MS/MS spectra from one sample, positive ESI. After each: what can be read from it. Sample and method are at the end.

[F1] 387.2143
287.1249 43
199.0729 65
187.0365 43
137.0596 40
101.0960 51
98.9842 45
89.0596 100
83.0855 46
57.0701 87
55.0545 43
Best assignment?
Best ion formula, uncertain: C16H36O8P+. (p = 0.68). Observed at 5.0 min.
Structure candidates for C16H35O8P [M+H]+, most likely first: bis[2-(2-butoxyethoxy)ethyl] hydrogen phosphate, CCCCOCCOCCOP(=O)(O)OCCOCCOCCCC, p=34%; CCCCOCCOP(=O)(OCCOCCO)OCCOCCCC (in silico), p=4%; other, p=62%
Assigned peaks: 287.1249 = C10H24O7P+ (C6H12O lost); 199.0729 = C6H16O5P+ (C10H20O3 lost); 187.0365 = C4H12O6P+; 137.0596 = C8H9O2+; 101.0960 = C6H13O+; 98.9842 = H4O4P+; 89.0596 = C4H9O2+; 83.0855 = C6H11+; 57.0701 = C4H9+; 55.0545 = C4H7+

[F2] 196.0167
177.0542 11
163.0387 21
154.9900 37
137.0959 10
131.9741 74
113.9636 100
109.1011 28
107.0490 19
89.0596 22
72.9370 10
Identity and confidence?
Likely iron adduct ion: FeC6H10N3O+. (p = 0.73). Observed at 4.9 min.

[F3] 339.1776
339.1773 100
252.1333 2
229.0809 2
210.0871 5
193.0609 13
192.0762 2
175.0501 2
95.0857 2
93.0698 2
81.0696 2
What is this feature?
Best ion formula, uncertain: C16H28NaO6+. Another ion of the same compound would help confirm this. Observed at 5.1 min.

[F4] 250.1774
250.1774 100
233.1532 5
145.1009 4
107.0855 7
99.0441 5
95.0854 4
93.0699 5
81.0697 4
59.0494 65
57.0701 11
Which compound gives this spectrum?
Tentatively 13-aminotridec-8-enoic acid, NCCCCC=CCCCCCCC(=O)O or a related isomer (C13H25NO2, [M+Na]+). Likely class: Fatty Acyls. Another ion of the same compound would help confirm this. (p = 0.58). Observed at 4.9 min.
Assigned peaks: 250.1774 = C13H25NNaO2+ precursor; 145.1009 = C11H13+ (C2H12NNaO2 lost); 107.0855 = C8H11+ (C5H14NNaO2 lost); 99.0441 = C5H7O2+ (C8H18NNa lost); 95.0854 = C7H11+ (C6H14NNaO2 lost); 93.0699 = C7H9+ (C6H16NNaO2 lost); 81.0697 = C6H9+ (C7H16NNaO2 lost); 59.0494 = C3H7O+ (C10H18NNaO lost); 57.0701 = C4H9+ (C9H16NNaO2 lost)

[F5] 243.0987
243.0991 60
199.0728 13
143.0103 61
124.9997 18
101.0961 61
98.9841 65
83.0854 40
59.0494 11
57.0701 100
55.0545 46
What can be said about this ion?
Likely 2-butoxyethyl 2-hydroxyethyl hydrogen phosphate, CCCCOCCOP(=O)(O)OCCO (C8H19O6P, [M+H]+). Likely class: Organic phosphoric acids and derivatives. (p = 0.70). Observed at 5.0 min.
Structure candidates for C8H19O6P [M+H]+, most likely first: 2-butoxyethyl 2-hydroxyethyl hydrogen phosphate, CCCCOCCOP(=O)(O)OCCO, p=70%; 2-(2-butoxyethoxy)ethyl dihydrogen phosphate, CCCCOCCOCCOP(=O)(O)O, p=5%; other, p=25%
Assigned peaks: 243.0991 = C8H20O6P+ precursor; 199.0728 = C6H16O5P+ (C2H4O lost); 143.0103 = C2H8O5P+ (C6H12O lost); 124.9997 = C2H6O4P+ (C6H14O2 lost); 101.0961 = C6H13O+ (C2H7O5P lost); 98.9841 = H4O4P+ (C8H16O2 lost); 83.0854 = C6H11+ (C2H9O6P lost); 59.0494 = C3H7O+ (C5H13O5P lost); 57.0701 = C4H9+ (C4H11O6P lost); 55.0545 = C4H7+ (C4H13O6P lost)

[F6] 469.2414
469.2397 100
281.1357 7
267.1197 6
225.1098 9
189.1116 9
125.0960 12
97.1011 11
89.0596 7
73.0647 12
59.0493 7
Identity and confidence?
Best ion formula, uncertain: C22H38NaO9+. Observed at 5.0 min.
Assigned peaks: 469.2397 = C22H38NaO9+ precursor; 281.1357 = C13H22NaO5+ (C9H16O4 lost); 267.1197 = C12H20NaO5+; 225.1098 = C10H18NaO4+; 189.1116 = C9H17O4+; 125.0960 = C8H13O+; 97.1011 = C7H13+; 89.0596 = C4H9O2+; 73.0647 = C4H9O+; 59.0493 = C3H7O+

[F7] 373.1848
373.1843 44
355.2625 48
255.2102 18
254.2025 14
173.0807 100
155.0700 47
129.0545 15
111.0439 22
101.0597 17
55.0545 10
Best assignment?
Ion C18H29O8+, likely [M+H]+ of C18H28O8; structure open. A better scan would help confirm this. (p = 0.81). Observed at 5.1 min.
Structure candidates for C18H28O8 [M+H]+, most likely first: O=C1CCCCC(=O)OCCOC(=O)CCCCC(=O)OCCCCO1 (in silico), p=10%; other, p=90%
Assigned peaks: 373.1843 = C18H29O8+ precursor; 173.0807 = C8H13O4+; 155.0700 = C8H11O3+; 129.0545 = C6H9O3+; 111.0439 = C6H7O2+; 101.0597 = C5H9O2+; 55.0545 = C4H7+

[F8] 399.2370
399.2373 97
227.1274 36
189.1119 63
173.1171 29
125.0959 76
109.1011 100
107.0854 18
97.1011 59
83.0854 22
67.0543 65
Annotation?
Ion C21H35O7+, likely [M+H]+ of C21H34O7; structure open. A better scan would help confirm this. (p = 0.80). Observed at 5.1 min.
Assigned peaks: 399.2373 = C21H35O7+ precursor; 227.1274 = C12H19O4+ (C9H16O3 lost); 189.1119 = C9H17O4+; 173.1171 = C9H17O3+; 125.0959 = C8H13O+; 109.1011 = C8H13+; 107.0854 = C8H11+; 97.1011 = C7H13+; 83.0854 = C6H11+; 67.0543 = C5H7+

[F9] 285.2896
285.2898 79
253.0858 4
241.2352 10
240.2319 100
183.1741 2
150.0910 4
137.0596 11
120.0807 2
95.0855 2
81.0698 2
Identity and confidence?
Likely N-[3-(Dimethylamino)propyl]dodecanamide, CCCCCCCCCCCC(=O)NCCCN(C)C or a close isomer (C17H36N2O, [M+H]+). (p = 0.76). Observed at 5.2 min.
Structure candidates for C17H36N2O [M+H]+, most likely first: N-[3-(Dimethylamino)propyl]dodecanamide, CCCCCCCCCCCC(=O)NCCCN(C)C, p=76%; other, p=24%
Assigned peaks: 285.2898 = C17H37N2O+ precursor; 240.2319 = C15H30NO+ (C2H7N lost)

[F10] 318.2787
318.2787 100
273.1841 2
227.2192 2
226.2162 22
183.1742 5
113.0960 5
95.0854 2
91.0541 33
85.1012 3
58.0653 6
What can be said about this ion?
Ion C21H36NO+, likely [M]+ of C21H36NO; structure open. Likely class: Benzene and substituted derivatives. (p = 0.83). Observed at 5.1 min.
Structure candidates for C21H36NO [M]+, most likely first: CCCCCCC(=O)CCCCC[N+](C)(C)Cc1ccccc1 (in silico), p=18%; other, p=82%
Assigned peaks: 318.2787 = C21H36NO+ precursor; 226.2162 = C14H28NO+ (C7H8 lost); 183.1742 = C12H23O+ (C9H13N lost); 113.0960 = C7H13O+; 95.0854 = C7H11+; 91.0541 = C7H7+; 85.1012 = C6H13+; 58.0653 = C3H8N+

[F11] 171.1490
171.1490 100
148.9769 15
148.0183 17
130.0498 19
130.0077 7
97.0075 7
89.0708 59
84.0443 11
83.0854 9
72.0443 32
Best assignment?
Ion C9H19N2O+, likely [M+H]+ of C9H18N2O; structure open. (p = 0.90). Observed at 4.9 min.
Structure candidates for C9H18N2O [M+H]+, most likely first: 3-Cyclohexyl-1,1-dimethylurea, CN(C)C(=O)NC1CCCCC1, p=14%; other, p=86%
Assigned peaks: 171.1490 = C9H19N2O+ precursor; 89.0708 = C3H9N2O+ (C6H10 lost); 84.0443 = C4H6NO+ (C5H13N lost); 83.0854 = C6H11+ (C3H8N2O lost); 72.0443 = C3H6NO+ (C6H13N lost)

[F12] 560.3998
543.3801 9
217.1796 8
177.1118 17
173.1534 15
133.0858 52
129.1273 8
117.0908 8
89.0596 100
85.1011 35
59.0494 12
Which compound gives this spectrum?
Tentatively CCCCCCOCCOCCOCCOCCOCCOCCOCCOCCOCCOCCO (C26H54O11, [M+NH4]+). Likely class: Organooxygen compounds. (p = 0.50). Observed at 5.1 min.
Structure candidates for C26H54O11 [M+NH4]+, most likely first: CCCCCCOCCOCCOCCOCCOCCOCCOCCOCCOCCOCCO, p=50%; CCC(C)CCOCCOCCOCCOCCOCCOCCOCCOCCOCCOCCO (in silico), p=3%; other, p=47%
Assigned peaks: 217.1796 = C12H25O3+; 177.1118 = C8H17O4+; 173.1534 = C10H21O2+; 133.0858 = C6H13O3+; 129.1273 = C8H17O+; 117.0908 = C6H13O2+; 89.0596 = C4H9O2+; 85.1011 = C6H13+; 59.0494 = C3H7O+

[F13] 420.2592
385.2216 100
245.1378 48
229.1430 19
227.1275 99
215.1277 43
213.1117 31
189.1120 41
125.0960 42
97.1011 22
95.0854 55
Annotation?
Best ion formula, uncertain: C20H38NO8+. Observed at 4.9 min.
Assigned peaks: 385.2216 = C20H33O7+ (H2O + NH3 lost); 245.1378 = C12H21O5+ (C8H17NO3 lost); 229.1430 = C12H21O4+ (C8H17NO4 lost); 227.1275 = C12H19O4+ (C8H19NO4 lost); 215.1277 = C11H19O4+; 213.1117 = C11H17O4+; 189.1120 = C9H17O4+; 125.0960 = C8H13O+; 97.1011 = C7H13+; 95.0854 = C7H11+

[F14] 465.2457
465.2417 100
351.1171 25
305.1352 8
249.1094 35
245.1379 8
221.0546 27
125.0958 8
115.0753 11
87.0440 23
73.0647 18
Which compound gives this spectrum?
Low-mass fragments fit 125.0958 C8H13O+, 115.0753 C6H11O2+, 87.0440 C4H7O2+, 73.0647 C4H9O+. Observed at 5.0 min.

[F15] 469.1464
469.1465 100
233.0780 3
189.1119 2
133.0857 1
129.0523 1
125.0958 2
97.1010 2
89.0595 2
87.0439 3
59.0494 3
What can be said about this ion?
Ion C23H26NaO9+, likely [M+Na]+ of C23H26O9; structure open. A better scan would help confirm this. (p = 0.76). Observed at 5.1 min.
Assigned peaks: 469.1465 = C23H26NaO9+ precursor; 233.0780 = C11H14NaO4+; 189.1119 = C9H17O4+; 133.0857 = C6H13O3+; 129.0523 = C4H10NaO3+; 125.0958 = C8H13O+; 97.1010 = C7H13+; 89.0595 = C4H9O2+; 87.0439 = C4H7O2+; 59.0494 = C3H7O+

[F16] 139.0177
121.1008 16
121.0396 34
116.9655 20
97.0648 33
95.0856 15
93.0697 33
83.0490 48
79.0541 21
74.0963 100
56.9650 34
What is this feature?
Unknown. Observed at 4.9 min.

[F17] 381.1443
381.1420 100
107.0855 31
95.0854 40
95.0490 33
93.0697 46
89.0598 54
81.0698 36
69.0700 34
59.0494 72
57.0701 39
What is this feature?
Low-mass fragments fit 107.0855 C8H11+, 95.0854 C7H11+, 95.0490 C6H7O+, 93.0697 C7H9+, 89.0598 C4H9O2+, 81.0698 C6H9+, 69.0700 C5H9+, 59.0494 C3H7O+, 57.0701 C4H9+. Often a marker: 89.0598 (polyethylene glycol unit); isomers are possible. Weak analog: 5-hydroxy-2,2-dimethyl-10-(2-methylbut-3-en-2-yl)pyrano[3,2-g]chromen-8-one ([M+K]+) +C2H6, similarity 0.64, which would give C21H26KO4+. Observed at 5.0 min.

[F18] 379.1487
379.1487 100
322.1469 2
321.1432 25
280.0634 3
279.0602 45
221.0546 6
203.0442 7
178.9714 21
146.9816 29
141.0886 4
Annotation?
Ion C14H29NaO8P+, likely [M+Na]+ of C14H29O8P; structure open. (p = 0.83). Observed at 5.0 min.
Structure candidates for C14H29O8P [M+Na]+, most likely first: CCCCOCCOP(=O)(OCCOCCCC)OCC(=O)O (in silico), p=15%; 2-bis(hexylperoxy)phosphoryloxyacetic acid, CCCCCCOOP(=O)(OCC(=O)O)OOCCCCCC, p=3%; other, p=82%
Assigned peaks: 379.1487 = C14H29NaO8P+ precursor; 321.1432 = C12H27NaO6P+ (C2H2O2 lost); 279.0602 = C8H17NaO7P+ (C6H12O lost); 221.0546 = C6H15NaO5P+ (C8H14O3 lost); 203.0442 = C6H13NaO4P+ (C8H16O4 lost); 178.9714 = C2H5NaO6P+; 146.9816 = C2H5NaO4P+; 141.0886 = C6H14NaO2+

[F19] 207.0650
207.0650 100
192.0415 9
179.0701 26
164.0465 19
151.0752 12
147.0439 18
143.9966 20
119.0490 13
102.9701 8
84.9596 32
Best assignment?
Best ion formula, uncertain: C11H11O4+. (p = 0.81). Observed at 5.1 min.
Assigned peaks: 207.0650 = C11H11O4+ precursor; 192.0415 = C10H8O4+•; 179.0701 = C10H11O3+ (CO lost); 164.0465 = C9H8O3+•; 151.0752 = C9H11O2+ (C2O2 lost); 147.0439 = C9H7O2+ (C2H4O2 lost); 119.0490 = C8H7O+ (C3H4O3 lost)

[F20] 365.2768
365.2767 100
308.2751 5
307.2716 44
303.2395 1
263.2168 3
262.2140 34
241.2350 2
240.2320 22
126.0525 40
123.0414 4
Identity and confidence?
Likely Lauramidopropyl betaine, CCCCCCCCCCCC(=O)NCCC[N+](C)(C)CC(=O)[O-] or a close isomer (C19H38N2O3, [M+Na]+). (p = 0.85). Observed at 5.1 min.
Structure candidates for C19H38N2O3 [M+Na]+, most likely first: Lauramidopropyl betaine, CCCCCCCCCCCC(=O)NCCC[N+](C)(C)CC(=O)[O-], p=85%; other, p=15%
Assigned peaks: 365.2767 = C19H38N2NaO3+ precursor; 307.2716 = C17H36N2NaO+ (C2H2O2 lost); 262.2140 = C15H29NNaO+ (C4H9NO2 lost); 240.2320 = C15H30NO+ (C4H8NNaO2 lost); 126.0525 = C4H9NNaO2+; 123.0414 = C5H8NaO2+

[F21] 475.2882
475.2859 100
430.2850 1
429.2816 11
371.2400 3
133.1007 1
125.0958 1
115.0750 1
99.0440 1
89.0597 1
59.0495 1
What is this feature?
Best ion formula, uncertain: C22H44NaO9+. Another ion of the same compound would help confirm this. (p = 0.68). Observed at 5.1 min.
Assigned peaks: 475.2859 = C22H44NaO9+ precursor; 429.2816 = C21H42NaO7+ (CH2O2 lost); 371.2400 = C18H36NaO6+ (C4H8O3 lost); 133.1007 = C10H13+; 125.0958 = C8H13O+; 115.0750 = C6H11O2+; 99.0440 = C5H7O2+; 89.0597 = C4H9O2+; 59.0495 = C3H7O+

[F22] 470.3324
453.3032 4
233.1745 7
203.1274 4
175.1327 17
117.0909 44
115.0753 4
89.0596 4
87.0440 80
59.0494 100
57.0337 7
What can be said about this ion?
Best ion formula, uncertain: C22H48NO9+. (p = 0.72). Observed at 5.2 min.
Assigned peaks: 233.1745 = C12H25O4+; 203.1274 = C10H19O4+; 175.1327 = C9H19O3+; 117.0909 = C6H13O2+; 87.0440 = C4H7O2+; 59.0494 = C3H7O+; 57.0337 = C3H5O+

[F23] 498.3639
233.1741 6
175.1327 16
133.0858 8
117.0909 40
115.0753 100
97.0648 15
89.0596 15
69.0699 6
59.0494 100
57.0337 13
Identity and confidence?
Ion C24H52NO9+, likely [M+NH4]+ of C24H48O9; structure open. Likely class: Organooxygen compounds. (p = 0.85). Observed at 5.0 min.
Assigned peaks: 233.1741 = C12H25O4+; 175.1327 = C9H19O3+; 133.0858 = C6H13O3+; 117.0909 = C6H13O2+; 115.0753 = C6H11O2+; 97.0648 = C6H9O+; 89.0596 = C4H9O2+; 69.0699 = C5H9+; 59.0494 = C3H7O+; 57.0337 = C3H5O+

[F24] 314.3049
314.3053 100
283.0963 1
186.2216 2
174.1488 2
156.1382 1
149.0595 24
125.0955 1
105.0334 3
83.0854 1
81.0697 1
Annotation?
Ion C19H40NO2+, likely [M]+ of C19H40NO2; structure open. Observed at 5.2 min.

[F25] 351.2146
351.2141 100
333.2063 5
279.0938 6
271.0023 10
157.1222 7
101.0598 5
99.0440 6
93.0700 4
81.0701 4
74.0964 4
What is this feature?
Low-mass fragments fit 157.1222 C9H17O2+, 101.0598 C5H9O2+, 99.0440 C5H7O2+, 93.0700 C7H9+, 81.0701 C6H9+, 74.0964 C4H12N+. Observed at 5.0 min.

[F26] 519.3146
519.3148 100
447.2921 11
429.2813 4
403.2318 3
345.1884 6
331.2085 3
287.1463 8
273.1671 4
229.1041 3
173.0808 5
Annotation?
Ion C24H48NaO10+, likely [M+Na]+ of C24H48O10; structure open. (p = 0.88). Observed at 4.8 min.
Structure candidates for C24H48O10 [M+Na]+, most likely first: CC(O)COC(C)COC(C)COC(C)COC(C)COC(C)COC(C)COCCC(=O)O, p=16%; CC(O)COC(C)COC(C)COC(C)COC(C)COC(C)COC(C)COC(C)C(=O)O (in silico), p=6%; CC(CO)OCC(C)OCC(C)OCC(C)OCC(C)OCC(C)OCC(C)OCCC(=O)O (in silico), p=3%; other, p=75%
Assigned peaks: 519.3148 = C24H48NaO10+ precursor; 447.2921 = C21H44NaO8+ (C3H4O2 lost); 429.2813 = C21H42NaO7+ (C3H6O3 lost); 345.1884 = C15H30NaO7+ (C9H18O3 lost); 331.2085 = C15H32NaO6+ (C9H16O4 lost); 287.1463 = C12H24NaO6+; 273.1671 = C12H26NaO5+; 229.1041 = C9H18NaO5+; 173.0808 = C8H13O4+

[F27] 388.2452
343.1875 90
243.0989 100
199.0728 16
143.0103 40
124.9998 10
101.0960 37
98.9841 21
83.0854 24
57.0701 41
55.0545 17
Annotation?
Ion C16H39NO7P+, likely [M+NH4]+ of C16H35O7P; structure open. (p = 0.77). Observed at 4.9 min.
Assigned peaks: 343.1875 = C14H32O7P+ (C2H7N lost); 243.0989 = C8H20O6P+ (C8H19NO lost); 199.0728 = C6H16O5P+ (C10H23NO2 lost); 143.0103 = C2H8O5P+; 124.9998 = C2H6O4P+; 101.0960 = C6H13O+; 98.9841 = H4O4P+; 83.0854 = C6H11+; 57.0701 = C4H9+; 55.0545 = C4H7+

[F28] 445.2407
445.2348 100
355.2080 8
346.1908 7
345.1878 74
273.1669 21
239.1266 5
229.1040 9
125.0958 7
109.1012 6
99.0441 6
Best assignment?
Low-mass fragments fit 125.0958 C8H13O+, 109.1012 C8H13+, 99.0441 C5H7O2+. Ranked ion formulas (unconfirmed): C26H37O4S+ (92% of fragment height); C20H38NaO9+ (92% of fragment height). Observed at 4.9 min.

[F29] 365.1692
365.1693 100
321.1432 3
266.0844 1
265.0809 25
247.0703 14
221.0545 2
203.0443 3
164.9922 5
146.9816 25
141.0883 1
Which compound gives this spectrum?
Likely bis(2-butoxyethyl) 2-hydroxyethyl phosphate, CCCCOCCOP(=O)(OCCO)OCCOCCCC (C14H31O7P, [M+Na]+). Likely class: Organic phosphoric acids and derivatives. (p = 0.74). Observed at 4.9 min.
Structure candidates for C14H31O7P [M+Na]+, most likely first: bis(2-butoxyethyl) 2-hydroxyethyl phosphate, CCCCOCCOP(=O)(OCCO)OCCOCCCC, p=74%; other, p=26%
Assigned peaks: 365.1693 = C14H31NaO7P+ precursor; 321.1432 = C12H27NaO6P+ (C2H4O lost); 265.0809 = C8H19NaO6P+ (C6H12O lost); 247.0703 = C8H17NaO5P+ (C6H14O2 lost); 221.0545 = C6H15NaO5P+ (C8H16O2 lost); 203.0443 = C6H13NaO4P+ (C8H18O3 lost); 164.9922 = C2H7NaO5P+; 146.9816 = C2H5NaO4P+; 141.0883 = C6H14NaO2+

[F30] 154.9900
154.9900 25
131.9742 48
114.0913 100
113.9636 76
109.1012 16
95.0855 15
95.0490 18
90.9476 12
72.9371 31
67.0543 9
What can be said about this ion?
Likely iron adduct ion: FeC4H7N2O+. A better scan would help confirm this. (p = 0.87). Observed at 5.1 min.

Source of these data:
Source given for the study: built environment
Mass spectrometer: Q Exactive
Preparation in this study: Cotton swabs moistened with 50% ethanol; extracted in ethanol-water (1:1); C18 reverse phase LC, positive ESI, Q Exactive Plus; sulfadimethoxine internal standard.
Surface location: floor_stockroom
Setting: research building
Method: C18 positive ESI Q Exactive Plus
Material: linoleum surface swab
Extract: 50% ethanol
Study: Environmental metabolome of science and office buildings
